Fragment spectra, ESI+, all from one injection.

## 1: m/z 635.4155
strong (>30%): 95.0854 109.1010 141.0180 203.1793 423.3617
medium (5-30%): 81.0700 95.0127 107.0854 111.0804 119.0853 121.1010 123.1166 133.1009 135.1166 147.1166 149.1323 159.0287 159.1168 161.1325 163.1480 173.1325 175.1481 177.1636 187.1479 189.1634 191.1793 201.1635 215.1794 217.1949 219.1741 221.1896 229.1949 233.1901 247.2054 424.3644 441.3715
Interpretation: Likely formula C36H58O9 ([M+H]+, ion C36H59O9+). Retention time: 4.8 min.
Peak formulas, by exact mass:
  81.0700 = C6H9+
  95.0127 = C5H3O2+
  95.0854 = C7H11+
  107.0854 = C8H11+
  109.1010 = C8H13+
  111.0804 = C7H11O+
  119.0853 = C9H11+
  121.1010 = C9H13+
  123.1166 = C9H15+
  133.1009 = C10H13+
  135.1166 = C10H15+
  141.0180 = C6H5O4+
  147.1166 = C11H15+
  149.1323 = C11H17+
  159.0287 = C6H7O5+
  159.1168 = C12H15+
  161.1325 = C12H17+
  163.1480 = C12H19+
  173.1325 = C13H17+
  175.1481 = C13H19+
  177.1636 = C13H21+
  187.1479 = C14H19+
  189.1634 = C14H21+
  191.1793 = C14H23+
  201.1635 = C15H21+
  203.1793 = C15H23+
  215.1794 = C16H23+
  217.1949 = C16H25+
  219.1741 = C15H23O+
  221.1896 = C15H25O+
  229.1949 = C17H25+
  233.1901 = C16H25O+
  247.2054 = C17H27O+
  423.3617 = C30H47O+
  441.3715 = C30H49O2+
Structure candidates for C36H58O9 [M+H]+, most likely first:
  17% soyasapogenol B 3-O-beta-glucuronide, CC1(C)CC(O)C2(C)CCC3(C)C(=CCC4C5(C)CCC(OC6OC(C(=O)O)C(O)C(O)C6O)C(C)(CO)C5CCC43C)C2C1
  83% none of these

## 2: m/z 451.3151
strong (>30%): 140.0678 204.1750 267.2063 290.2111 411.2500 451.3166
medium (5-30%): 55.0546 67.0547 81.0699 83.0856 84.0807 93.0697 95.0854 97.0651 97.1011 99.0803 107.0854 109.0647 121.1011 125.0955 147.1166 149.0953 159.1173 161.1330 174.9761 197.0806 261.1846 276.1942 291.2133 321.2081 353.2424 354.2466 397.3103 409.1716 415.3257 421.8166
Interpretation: Ion formula C25H43N2O5+; adduct and structure open. This scan alone may not settle the call. Retention time: 4.8 min.
Peak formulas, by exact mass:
  55.0546 = C4H7+
  67.0547 = C5H7+
  81.0699 = C6H9+
  83.0856 = C6H11+
  84.0807 = C5H10N+
  93.0697 = C7H9+
  95.0854 = C7H11+
  97.0651 = C6H9O+
  97.1011 = C7H13+
  99.0803 = C6H11O+
  107.0854 = C8H11+
  109.0647 = C7H9O+
  121.1011 = C9H13+
  125.0955 = C8H13O+
  147.1166 = C11H15+
  149.0953 = C10H13O+
  159.1173 = C12H15+
  161.1330 = C12H17+
  197.0806 = C10H13O4+
  204.1750 = C14H22N+
  261.1846 = C17H25O2+
  267.2063 = C15H27N2O2+
  276.1942 = C17H26NO2+
  290.2111 = C18H28NO2+
  353.2424 = C19H33N2O4+ (loss of C6H10O)
  451.3166 = C25H43N2O5+ precursor

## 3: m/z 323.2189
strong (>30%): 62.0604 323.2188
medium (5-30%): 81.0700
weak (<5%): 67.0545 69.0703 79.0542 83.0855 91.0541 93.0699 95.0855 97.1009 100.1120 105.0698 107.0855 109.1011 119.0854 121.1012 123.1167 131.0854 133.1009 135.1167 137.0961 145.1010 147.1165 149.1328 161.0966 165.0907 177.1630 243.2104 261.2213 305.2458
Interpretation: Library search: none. No formula scored well. By mass alone: 121.1012 C9H13+, 109.1011 C8H13+, 107.0855 C8H11+, 95.0855 C7H11+, 93.0699 C7H9+, 81.0700 C6H9+, 69.0703 C5H9+, 67.0545 C5H7+, 62.0604 C2H8NO+. Retention time: 4.8 min.

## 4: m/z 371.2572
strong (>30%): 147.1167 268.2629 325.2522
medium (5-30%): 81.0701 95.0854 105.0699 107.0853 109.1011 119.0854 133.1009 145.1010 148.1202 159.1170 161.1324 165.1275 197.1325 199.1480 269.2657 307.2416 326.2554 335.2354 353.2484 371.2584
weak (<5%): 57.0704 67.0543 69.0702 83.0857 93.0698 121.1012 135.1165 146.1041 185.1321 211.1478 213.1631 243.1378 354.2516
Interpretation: Ion formula C24H35O3+; adduct and structure open. Retention time: 4.8 min.

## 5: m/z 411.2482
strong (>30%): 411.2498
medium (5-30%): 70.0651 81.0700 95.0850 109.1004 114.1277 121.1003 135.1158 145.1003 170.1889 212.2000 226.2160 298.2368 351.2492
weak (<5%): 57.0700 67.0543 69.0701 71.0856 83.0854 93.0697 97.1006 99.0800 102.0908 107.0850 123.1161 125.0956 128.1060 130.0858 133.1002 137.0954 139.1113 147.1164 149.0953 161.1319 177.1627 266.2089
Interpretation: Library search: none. Candidate ion formulas, none certain: C21H35N2O6+ (score 0.31, explains 95%). By mass alone: 161.1319 C12H17+, 147.1164 C11H15+, 123.1161 C9H15+, 114.1277 C7H16N+, 109.1004 C8H13+, 107.0850 C8H11+, 97.1006 C7H13+, 95.0850 C7H11+, 93.0697 C7H9+, 83.0854 C6H11+, 81.0700 C6H9+, 71.0856 C5H11+, 70.0651 C4H8N+, 69.0701 C5H9+, 67.0543 C5H7+, 57.0700 C4H9+. Retention time: 4.8 min.

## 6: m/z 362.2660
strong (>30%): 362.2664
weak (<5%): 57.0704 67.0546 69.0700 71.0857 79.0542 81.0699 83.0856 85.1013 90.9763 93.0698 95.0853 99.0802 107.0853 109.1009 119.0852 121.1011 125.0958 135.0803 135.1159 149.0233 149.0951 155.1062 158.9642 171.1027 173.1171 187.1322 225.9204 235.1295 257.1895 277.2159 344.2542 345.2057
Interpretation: Likely formula C20H37NO3 ([M+Na]+, ion C20H37NNaO3+). Retention time: 4.8 min.
Peak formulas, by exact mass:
  57.0704 = C4H9+
  67.0546 = C5H7+
  69.0700 = C5H9+
  71.0857 = C5H11+
  79.0542 = C6H7+
  81.0699 = C6H9+
  83.0856 = C6H11+
  85.1013 = C6H13+
  93.0698 = C7H9+
  95.0853 = C7H11+
  99.0802 = C6H11O+
  107.0853 = C8H11+
  109.1009 = C8H13+
  119.0852 = C9H11+
  121.1011 = C9H13+
  125.0958 = C8H13O+
  135.0803 = C9H11O+
  135.1159 = C10H15+
  149.0951 = C10H13O+
  155.1062 = C9H15O2+
  173.1171 = C9H17O3+
  187.1322 = C10H19O3+
  235.1295 = C12H20NaO3+
  257.1895 = C18H25O+
  277.2159 = C18H29O2+ (loss of C2H8NNaO)
  344.2542 = C20H35NNaO2+ (loss of H2O)
  362.2664 = C20H37NNaO3+ precursor

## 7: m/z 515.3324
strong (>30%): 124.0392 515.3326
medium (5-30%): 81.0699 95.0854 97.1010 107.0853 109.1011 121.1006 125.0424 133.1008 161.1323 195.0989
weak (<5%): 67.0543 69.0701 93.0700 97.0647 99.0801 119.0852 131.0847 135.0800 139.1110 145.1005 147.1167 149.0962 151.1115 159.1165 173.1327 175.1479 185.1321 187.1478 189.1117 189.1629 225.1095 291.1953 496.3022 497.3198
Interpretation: Ion formula probably C31H47O6+. This scan alone may not settle the call. Retention time: 4.8 min.

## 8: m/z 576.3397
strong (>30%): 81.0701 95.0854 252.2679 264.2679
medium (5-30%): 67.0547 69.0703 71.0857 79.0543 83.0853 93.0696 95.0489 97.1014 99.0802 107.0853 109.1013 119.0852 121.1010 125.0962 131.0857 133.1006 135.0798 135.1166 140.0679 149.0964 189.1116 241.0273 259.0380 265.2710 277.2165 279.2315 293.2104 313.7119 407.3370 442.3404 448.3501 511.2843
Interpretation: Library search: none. Candidate ion formulas, none certain: C28H50NO11+ (score 0.10, explains 90%). By mass alone: 149.0964 C10H13O+, 135.1166 C10H15+, 133.1006 C10H13+, 131.0857 C10H11+, 121.1010 C9H13+, 119.0852 C9H11+, 109.1013 C8H13+, 107.0853 C8H11+, 97.1014 C7H13+, 95.0854 C7H11+, 93.0696 C7H9+, 83.0853 C6H11+, 81.0701 C6H9+, 79.0543 C6H7+, 71.0857 C5H11+, 69.0703 C5H9+, 67.0547 C5H7+. Retention time: 4.9 min.

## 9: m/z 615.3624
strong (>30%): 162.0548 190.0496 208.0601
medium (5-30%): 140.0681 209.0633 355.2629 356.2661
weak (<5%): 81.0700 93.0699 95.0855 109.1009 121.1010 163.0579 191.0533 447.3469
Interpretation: Ion formula probably C34H51N2O8+. Likely class: Steroids and steroid derivatives. Retention time: 4.9 min.
Peak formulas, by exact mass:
  95.0855 = C7H11+
  162.0548 = C9H8NO2+
  190.0496 = C10H8NO3+
  208.0601 = C10H10NO4+
  355.2629 = C24H35O2+

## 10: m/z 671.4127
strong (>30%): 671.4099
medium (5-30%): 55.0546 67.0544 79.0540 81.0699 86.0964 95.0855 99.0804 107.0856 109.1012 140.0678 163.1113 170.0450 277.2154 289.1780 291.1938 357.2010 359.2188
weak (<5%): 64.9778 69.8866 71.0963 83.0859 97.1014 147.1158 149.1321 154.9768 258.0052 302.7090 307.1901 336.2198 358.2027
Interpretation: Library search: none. No formula scored well. By mass alone: 149.1321 C11H17+, 109.1012 C8H13+, 107.0856 C8H11+, 97.1014 C7H13+, 95.0855 C7H11+, 86.0964 C5H12N+, 83.0859 C6H11+, 81.0699 C6H9+, 79.0540 C6H7+, 67.0544 C5H7+, 55.0546 C4H7+. Retention time: 4.9 min.

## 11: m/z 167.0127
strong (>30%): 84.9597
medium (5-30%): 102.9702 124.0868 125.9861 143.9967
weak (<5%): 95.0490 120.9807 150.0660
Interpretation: Reads as calcium adduct ion (CaC5H7N2O2+). Retention time: 4.9 min.

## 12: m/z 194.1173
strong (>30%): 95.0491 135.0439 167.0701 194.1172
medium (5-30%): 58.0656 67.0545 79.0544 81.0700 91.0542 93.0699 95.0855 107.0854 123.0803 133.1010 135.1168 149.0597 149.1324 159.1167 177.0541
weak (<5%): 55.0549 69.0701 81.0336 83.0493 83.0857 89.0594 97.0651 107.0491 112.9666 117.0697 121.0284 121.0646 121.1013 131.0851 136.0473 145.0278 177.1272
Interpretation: Ion formula C11H16NO2+; adduct and structure open. Retention time: 4.9 min.
Peak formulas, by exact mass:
  58.0656 = C3H8N+
  67.0545 = C5H7+
  69.0701 = C5H9+
  79.0544 = C6H7+
  81.0700 = C6H9+
  91.0542 = C7H7+
  93.0699 = C7H9+
  95.0491 = C6H7O+ (loss of C5H9NO)
  95.0855 = C7H11+ (loss of C4H5NO2)
  107.0854 = C8H11+ (loss of C3H5NO2)
  117.0697 = C9H9+ (loss of C2H7NO2)
  121.0284 = C7H5O2+ (loss of C4H11N)
  123.0803 = C8H11O+ (loss of C3H5NO)
  133.1010 = C10H13+ (loss of CH3NO2)
  135.0439 = C8H7O2+ (loss of C3H9N)
  135.1168 = C10H15+ (loss of CHNO2)
  149.0597 = C9H9O2+ (loss of C2H7N)
  194.1172 = C11H16NO2+ precursor

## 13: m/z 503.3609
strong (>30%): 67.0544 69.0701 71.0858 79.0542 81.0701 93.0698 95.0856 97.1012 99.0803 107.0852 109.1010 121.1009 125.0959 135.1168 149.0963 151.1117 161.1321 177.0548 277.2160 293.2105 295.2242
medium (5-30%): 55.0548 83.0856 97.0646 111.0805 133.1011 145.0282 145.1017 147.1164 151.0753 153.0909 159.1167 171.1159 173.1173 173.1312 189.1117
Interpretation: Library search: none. No formula scored well. By mass alone: 161.1321 C12H17+, 159.1167 C12H15+, 147.1164 C11H15+, 145.1017 C11H13+, 135.1168 C10H15+, 133.1011 C10H13+, 121.1009 C9H13+, 109.1010 C8H13+, 107.0852 C8H11+, 97.1012 C7H13+, 95.0856 C7H11+, 93.0698 C7H9+, 83.0856 C6H11+, 81.0701 C6H9+, 79.0542 C6H7+, 71.0858 C5H11+, 69.0701 C5H9+, 67.0544 C5H7+, 55.0548 C4H7+. Retention time: 4.9 min.

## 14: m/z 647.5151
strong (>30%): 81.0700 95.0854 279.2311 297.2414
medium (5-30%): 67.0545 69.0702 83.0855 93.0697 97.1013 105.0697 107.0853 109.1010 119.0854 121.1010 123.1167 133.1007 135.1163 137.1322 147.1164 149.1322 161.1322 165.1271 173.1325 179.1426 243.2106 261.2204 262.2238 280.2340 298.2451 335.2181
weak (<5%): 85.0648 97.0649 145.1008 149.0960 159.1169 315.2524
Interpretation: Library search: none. No formula scored well. By mass alone: 173.1325 C13H17+, 161.1322 C12H17+, 149.1322 C11H17+, 147.1164 C11H15+, 137.1322 C10H17+, 135.1163 C10H15+, 133.1007 C10H13+, 123.1167 C9H15+, 121.1010 C9H13+, 119.0854 C9H11+, 109.1010 C8H13+, 107.0853 C8H11+, 105.0697 C8H9+, 97.1013 C7H13+, 95.0854 C7H11+, 93.0697 C7H9+, 83.0855 C6H11+, 81.0700 C6H9+, 69.0702 C5H9+, 67.0545 C5H7+. Retention time: 4.9 min.

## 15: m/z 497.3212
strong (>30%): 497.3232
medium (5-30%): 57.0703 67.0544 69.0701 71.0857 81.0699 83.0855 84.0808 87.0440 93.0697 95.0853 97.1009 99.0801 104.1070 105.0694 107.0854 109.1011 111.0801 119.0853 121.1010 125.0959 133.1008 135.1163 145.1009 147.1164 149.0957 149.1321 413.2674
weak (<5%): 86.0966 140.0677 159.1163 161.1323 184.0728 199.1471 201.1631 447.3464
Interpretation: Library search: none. Candidate ion formulas, none certain: C26H45N2O7+ (score 0.21, explains 100%). By mass alone: 161.1323 C12H17+, 159.1163 C12H15+, 149.1321 C11H17+, 147.1164 C11H15+, 145.1009 C11H13+, 135.1163 C10H15+, 133.1008 C10H13+, 121.1010 C9H13+, 119.0853 C9H11+, 109.1011 C8H13+, 107.0854 C8H11+, 105.0694 C8H9+, 104.1070 C5H14NO+, 97.1009 C7H13+, 95.0853 C7H11+, 93.0697 C7H9+, 87.0440 C4H7O2+, 86.0966 C5H12N+, 84.0808 C5H10N+, 83.0855 C6H11+, 81.0699 C6H9+, 71.0857 C5H11+, 69.0701 C5H9+, 67.0544 C5H7+, 57.0703 C4H9+. Retention time: 5.0 min.

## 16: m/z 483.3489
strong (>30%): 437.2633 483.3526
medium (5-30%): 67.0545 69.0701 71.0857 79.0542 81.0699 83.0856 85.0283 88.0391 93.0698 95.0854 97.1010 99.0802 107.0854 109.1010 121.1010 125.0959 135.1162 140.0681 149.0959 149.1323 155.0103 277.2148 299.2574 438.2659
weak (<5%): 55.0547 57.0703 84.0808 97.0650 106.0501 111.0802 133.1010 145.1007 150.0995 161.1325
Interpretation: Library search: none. No formula scored well. By mass alone: 149.1323 C11H17+, 135.1162 C10H15+, 133.1010 C10H13+, 121.1010 C9H13+, 109.1010 C8H13+, 107.0854 C8H11+, 106.0501 C3H8NO3+, 97.1010 C7H13+, 95.0854 C7H11+, 93.0698 C7H9+, 88.0391 C3H6NO2+, 85.0283 C4H5O2+, 83.0856 C6H11+, 81.0699 C6H9+, 79.0542 C6H7+, 71.0857 C5H11+, 69.0701 C5H9+, 67.0545 C5H7+, 57.0703 C4H9+. Retention time: 5.0 min.

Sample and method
Organism: Mus musculus
MS platform: Q Exactive
Method: C18 UHPLC, Q Exactive, positive mode
Strain: C57BL/6N
Material: feces
Study: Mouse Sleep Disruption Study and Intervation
